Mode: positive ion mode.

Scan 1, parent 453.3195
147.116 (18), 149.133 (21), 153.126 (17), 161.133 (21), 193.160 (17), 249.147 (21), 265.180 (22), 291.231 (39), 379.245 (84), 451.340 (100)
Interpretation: Unknown. Retention 4.6 min.

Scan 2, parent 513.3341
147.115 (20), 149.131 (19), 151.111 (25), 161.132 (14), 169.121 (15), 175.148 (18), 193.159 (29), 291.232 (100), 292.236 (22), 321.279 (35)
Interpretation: Not annotated. Retention 4.7 min.

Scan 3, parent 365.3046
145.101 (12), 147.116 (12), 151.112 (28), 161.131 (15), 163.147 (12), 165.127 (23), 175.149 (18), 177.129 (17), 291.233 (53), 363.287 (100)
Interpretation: Ion formula probably C23H41O3+. Retention 4.6 min.

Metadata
MS platform: maXis
Method: LC-MS/MS, maXis Q-ToF, positive mode
Run type: standard
Material: synthetic acyl ester mixture with fatty acid C19:2
Title: Synthetic mixtures of acyl esters
MassIVE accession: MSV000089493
